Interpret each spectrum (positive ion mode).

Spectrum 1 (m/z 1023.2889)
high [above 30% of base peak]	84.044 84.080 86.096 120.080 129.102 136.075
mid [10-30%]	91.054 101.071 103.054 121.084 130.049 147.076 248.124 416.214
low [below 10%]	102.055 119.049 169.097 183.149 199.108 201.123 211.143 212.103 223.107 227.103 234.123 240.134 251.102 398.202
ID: Fragments with one fitting formula: 169.097 C8H13N2O2+, 147.076 C5H11N2O3+, 136.075 C8H10NO+, 130.049 C5H8NO3+, 129.102 C6H13N2O+, 120.080 C8H10N+, 103.054 C8H7+, 102.055 C4H8NO2+, 101.071 C4H9N2O+, 91.054 C7H7+, 86.096 C5H12N+, 84.080 C5H10N+, 84.044 C4H6NO+. Often a marker: 136.075 (tyrosine immonium), 120.080 (phenylalanine immonium), 91.054 (benzyl or tropylium); isomers are possible. No confident formula. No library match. It comes off at 8.4 min. Energy setting: 35.

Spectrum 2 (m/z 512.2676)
high [above 30% of base peak]	76.039 [C2H6NO2+] 322.261 340.271 415.303
mid [10-30%]	81.070 [C6H9+] 85.064 [C5H9O+] 95.085 [C7H11+] 107.085 [C8H11+] 109.101 [C8H13+] 119.085 [C9H11+] 121.101 [C9H13+] 133.101 [C10H13+] 135.116 [C10H15+] 136.120 147.116 [C11H15+] 148.120 149.132 [C11H17+] 158.081 [C7H12NO3+] 159.116 [C12H15+] 161.132 [C12H17+] 162.135 175.148 [C13H19+] 176.151 177.127 [C12H17O+] 201.163 [C15H21+] 202.167 215.179 [C16H23+] 216.182
ID: Best ion formula, uncertain: C26H42NO7S+. Another ion of the same compound would help confirm this. Estimated probability 0.89. It comes off at 8.4 min. Energy setting: 35.

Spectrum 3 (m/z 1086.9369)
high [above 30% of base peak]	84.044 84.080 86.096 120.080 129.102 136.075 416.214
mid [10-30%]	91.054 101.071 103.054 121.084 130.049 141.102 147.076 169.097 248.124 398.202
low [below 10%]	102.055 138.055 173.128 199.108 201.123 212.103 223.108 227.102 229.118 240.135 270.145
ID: Fragments with one fitting formula: 173.128 C8H17N2O2+, 169.097 C8H13N2O2+, 147.076 C5H11N2O3+, 141.102 C7H13N2O+, 138.055 C7H8NO2+, 136.075 C8H10NO+, 130.049 C5H8NO3+, 129.102 C6H13N2O+, 120.080 C8H10N+, 103.054 C8H7+, 102.055 C4H8NO2+, 101.071 C4H9N2O+, 91.054 C7H7+, 86.096 C5H12N+, 84.080 C5H10N+, 84.044 C4H6NO+. Often a marker: 136.075 (tyrosine immonium), 120.080 (phenylalanine immonium), 91.054 (benzyl or tropylium); isomers are possible. No confident formula. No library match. It comes off at 8.4 min. Energy setting: 35.

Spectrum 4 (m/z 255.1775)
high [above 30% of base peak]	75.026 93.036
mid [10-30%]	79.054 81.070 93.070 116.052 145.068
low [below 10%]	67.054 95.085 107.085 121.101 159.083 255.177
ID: Ranked ion formulas (unconfirmed): C15H27OS+ (score 0.88, explains 93%). Assuming C15H27OS+: main product ions: 159.083 C8H15OS+, 145.068 C7H13OS+, 121.101 C9H13+, 107.085 C8H11+, 95.085 C7H11+, 93.070 C7H9+, 93.036 C3H9OS+, 81.070 C6H9+, 79.054 C6H7+, 75.026 C3H7S+, 67.054 C5H7+. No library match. It comes off at 8.4 min. Energy setting: 35.

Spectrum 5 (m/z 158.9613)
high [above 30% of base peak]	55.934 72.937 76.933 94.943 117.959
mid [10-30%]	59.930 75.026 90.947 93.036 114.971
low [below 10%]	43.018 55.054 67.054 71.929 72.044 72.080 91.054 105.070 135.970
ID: Reads as iron adduct ion (FeC3H5NO3+). This scan alone may not settle the call. Estimated probability 0.95. It comes off at 8.4 min. Energy setting: 35.

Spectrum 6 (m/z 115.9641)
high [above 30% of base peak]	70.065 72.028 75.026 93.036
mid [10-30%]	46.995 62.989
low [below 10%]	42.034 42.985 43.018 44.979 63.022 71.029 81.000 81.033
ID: No confident formula. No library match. It comes off at 8.4 min. Energy setting: 35.

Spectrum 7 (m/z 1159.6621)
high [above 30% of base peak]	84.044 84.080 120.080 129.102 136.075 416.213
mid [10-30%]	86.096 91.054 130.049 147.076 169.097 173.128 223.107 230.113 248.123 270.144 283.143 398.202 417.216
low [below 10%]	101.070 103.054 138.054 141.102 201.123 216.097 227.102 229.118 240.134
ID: Fragments with one fitting formula: 173.128 C8H17N2O2+, 169.097 C8H13N2O2+, 147.076 C5H11N2O3+, 141.102 C7H13N2O+, 138.054 C7H8NO2+, 136.075 C8H10NO+, 130.049 C5H8NO3+, 129.102 C6H13N2O+, 120.080 C8H10N+, 103.054 C8H7+, 101.070 C4H9N2O+, 91.054 C7H7+, 86.096 C5H12N+, 84.080 C5H10N+, 84.044 C4H6NO+. Often a marker: 136.075 (tyrosine immonium), 120.080 (phenylalanine immonium), 86.096 (leucine or isoleucine immonium); isomers are possible. No confident formula. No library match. The spectrum may be mixed. It comes off at 8.4 min. Energy setting: 35.

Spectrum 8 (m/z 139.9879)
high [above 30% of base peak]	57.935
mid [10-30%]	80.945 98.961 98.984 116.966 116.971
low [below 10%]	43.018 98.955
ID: Likely inorganic or metal-containing ion. Estimated probability 0.80. It comes off at 8.4 min. Energy setting: 35.

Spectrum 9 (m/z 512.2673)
high [above 30% of base peak]	76.039 [C2H6NO2+] 158.081 [C7H12NO3+] 215.179 [C16H23+] 321.257 [C24H33+] 339.268 [C24H35O+] 414.300 [C26H40NO3+ (loss of H2O4S)]
mid [10-30%]	81.070 [C6H9+] 85.065 [C5H9O+] 93.070 [C7H9+] 95.085 [C7H11+] 107.085 [C8H11+] 109.101 [C8H13+] 119.085 [C9H11+] 121.101 [C9H13+] 133.101 [C10H13+] 135.117 [C10H15+] 145.101 [C11H13+] 147.117 [C11H15+] 149.132 [C11H17+] 159.117 [C12H15+] 161.132 [C12H17+] 163.112 [C11H15O+] 175.148 [C13H19+] 177.127 [C12H17O+] 187.148 [C14H19+] 189.164 [C14H21+] 201.164 [C15H21+] 213.164 [C16H21+]
ID: Likely glycodeoxycholic acid 3-sulfate, CC(CCC(=O)NCC(=O)O)C1CCC2C3CCC4CC(OS(=O)(=O)O)CCC4(C)C3CC(O)C12C or a close isomer (C26H43NO8S, [M+H-H2O]+). Class: Steroids and steroid derivatives. Estimated probability 0.73. It comes off at 8.4 min. Energy setting: 35.
Structure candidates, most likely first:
glycodeoxycholic acid 3-sulfate, CC(CCC(=O)NCC(=O)O)C1CCC2C3CCC4CC(OS(=O)(=O)O)CCC4(C)C3CC(O)C12C as [M+H-H2O]+, p=27%
CC(CCC(=O)NCC(=O)O)C1CCC2C3C(O)CC4CC(OS(=O)(=O)O)CCC4(C)C3CCC12C as [M+H-H2O]+, p=10%
CC(CCC(=O)NCC(=O)O)C1CCC2C3C=CC4CC(OS(=O)(=O)O)CCC4(C)C3CCC12C as [M+H]+ (in silico), p=3%
none of these, p=60%

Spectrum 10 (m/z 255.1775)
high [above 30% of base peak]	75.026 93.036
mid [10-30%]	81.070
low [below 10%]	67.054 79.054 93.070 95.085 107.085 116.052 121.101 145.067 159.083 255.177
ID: Ranked ion formulas (unconfirmed): C15H27OS+ (score 0.80, explains 96%). Assuming C15H27OS+: fragments: 159.083 C8H15OS+, 145.067 C7H13OS+, 121.101 C9H13+, 107.085 C8H11+, 95.085 C7H11+, 93.070 C7H9+, 93.036 C3H9OS+, 81.070 C6H9+, 79.054 C6H7+, 75.026 C3H7S+, 67.054 C5H7+. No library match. It comes off at 8.4 min. Energy setting: 35.

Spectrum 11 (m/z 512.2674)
high [above 30% of base peak]	76.039 [C2H6NO2+] 322.261 340.271 415.303
mid [10-30%]	81.070 [C6H9+] 85.064 [C5H9O+] 95.085 [C7H11+] 107.085 [C8H11+] 119.085 [C9H11+] 121.101 [C9H13+] 133.101 [C10H13+] 147.117 [C11H15+] 148.120 149.132 [C11H17+] 150.136 158.081 [C7H12NO3+] 159.116 [C12H15+] 161.132 [C12H17+] 175.148 [C13H19+] 201.163 [C15H21+] 202.166 215.179 [C16H23+] 216.182
low [below 10%]	109.101 [C8H13+] 135.116 [C10H15+] 162.136 177.127 [C12H17O+] 230.161
ID: Best ion formula, uncertain: C26H42NO7S+. Another ion of the same compound would help confirm this. Estimated probability 0.82. It comes off at 8.4 min. Energy setting: 35.

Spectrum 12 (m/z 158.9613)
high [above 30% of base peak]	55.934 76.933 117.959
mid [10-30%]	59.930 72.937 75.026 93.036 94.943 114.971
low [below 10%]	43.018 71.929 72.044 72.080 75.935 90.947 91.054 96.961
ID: Reads as iron adduct ion (FeC3H5NO3+). This scan alone may not settle the call. Estimated probability 0.95. It comes off at 8.4 min. Energy setting: 35.

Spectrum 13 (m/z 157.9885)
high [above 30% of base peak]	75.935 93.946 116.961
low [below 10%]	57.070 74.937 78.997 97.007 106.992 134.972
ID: Likely inorganic or metal-containing ion. Estimated probability 0.80. It comes off at 8.4 min. Energy setting: 35.

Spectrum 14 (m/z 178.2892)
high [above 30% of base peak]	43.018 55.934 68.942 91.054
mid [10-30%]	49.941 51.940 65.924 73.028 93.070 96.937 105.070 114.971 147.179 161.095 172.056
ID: No confident formula. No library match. It comes off at 8.4 min. Energy setting: 35.

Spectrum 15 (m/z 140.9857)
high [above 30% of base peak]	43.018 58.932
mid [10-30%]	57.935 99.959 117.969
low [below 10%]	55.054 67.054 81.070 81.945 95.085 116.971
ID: Likely inorganic or metal-containing ion. Estimated probability 0.80. It comes off at 8.5 min. Energy setting: 35.

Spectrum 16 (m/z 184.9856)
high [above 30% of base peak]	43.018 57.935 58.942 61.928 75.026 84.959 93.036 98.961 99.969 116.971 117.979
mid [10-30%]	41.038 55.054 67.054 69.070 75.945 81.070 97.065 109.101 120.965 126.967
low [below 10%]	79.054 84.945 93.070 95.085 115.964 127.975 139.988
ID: Likely inorganic or metal-containing ion. Estimated probability 0.80. It comes off at 8.5 min. Energy setting: 35.

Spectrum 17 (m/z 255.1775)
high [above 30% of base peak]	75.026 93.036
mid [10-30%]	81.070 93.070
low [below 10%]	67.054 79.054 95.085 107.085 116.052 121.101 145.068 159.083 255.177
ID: Ranked ion formulas (unconfirmed): C15H27OS+ (score 0.86, explains 96%). Assuming C15H27OS+: main product ions: 159.083 C8H15OS+, 145.068 C7H13OS+, 121.101 C9H13+, 107.085 C8H11+, 95.085 C7H11+, 93.070 C7H9+, 93.036 C3H9OS+, 81.070 C6H9+, 79.054 C6H7+, 75.026 C3H7S+, 67.054 C5H7+. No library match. It comes off at 8.5 min. Energy setting: 35.

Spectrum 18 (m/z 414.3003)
high [above 30% of base peak]	76.039 [C2H6NO2+] 81.070 [C6H9+] 95.085 [C7H11+] 107.085 [C8H11+] 109.101 [C8H13+] 119.085 [C9H11+] 121.101 [C9H13+] 133.101 [C10H13+] 135.116 [C10H15+] 147.117 [C11H15+] 158.081 [C7H12NO3+] 161.132 [C12H17+] 162.135 175.148 [C13H19+] 202.167 216.182 322.260 340.271
mid [10-30%]	93.069 [C7H9+] 105.070 [C8H9+] 145.101 [C11H13+] 148.120 149.132 [C11H17+] 150.135 159.116 [C12H15+] 160.120 176.151 201.163 [C15H21+]
ID: Likely Glycoursodeoxycholic acid, CC(CCC(=O)NCC(=O)O)C1CCC2C3C(O)CC4CC(O)CCC4(C)C3CCC12C or a close isomer (C26H43NO5, [M+H-2H2O]+). Class: Steroids and steroid derivatives. Estimated probability 0.84. It comes off at 8.5 min. Energy setting: 35.
Structure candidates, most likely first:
Glycoursodeoxycholic acid, CC(CCC(=O)NCC(=O)O)C1CCC2C3C(O)CC4CC(O)CCC4(C)C3CCC12C as [M+H-2H2O]+, p=21%
Glycohyodeoxycholic acid, CC(CCC(=O)NCC(=O)O)C1CCC2C3CC(O)C4CC(O)CCC4(C)C3CCC12C as [M+H-2H2O]+, p=11%
CC(CCC(=O)NCC(=O)O)C1CCC2C3CC=C4CC(O)CCC4(C)C3CCC12C as [M+H-H2O]+, p=6%
glycodeoxycholic acid, CC(CCC(=O)NCC(=O)O)C1CCC2C3CCC4CC(O)CCC4(C)C3CC(O)C12C as [M+H-2H2O]+, p=4%
none of these, p=58%

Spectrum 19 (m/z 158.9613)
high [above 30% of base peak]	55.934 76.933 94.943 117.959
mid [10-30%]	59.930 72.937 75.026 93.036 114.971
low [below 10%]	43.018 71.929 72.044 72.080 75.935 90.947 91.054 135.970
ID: Reads as iron adduct ion (FeC3H5NO3+). This scan alone may not settle the call. Estimated probability 0.95. It comes off at 8.5 min. Energy setting: 35.

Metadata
Sample origin: Homo sapiens
Instrument: Thermo Orbitrap Fusion Lumos Tribrid
Study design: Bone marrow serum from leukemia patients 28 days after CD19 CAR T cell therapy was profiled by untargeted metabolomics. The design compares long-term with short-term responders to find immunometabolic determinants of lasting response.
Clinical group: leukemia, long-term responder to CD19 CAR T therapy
Material: bone marrow serum
Time: day 28 after CAR T infusion
Treatment: CD19 CAR T cell therapy
Method: reversed-phase positive
Project: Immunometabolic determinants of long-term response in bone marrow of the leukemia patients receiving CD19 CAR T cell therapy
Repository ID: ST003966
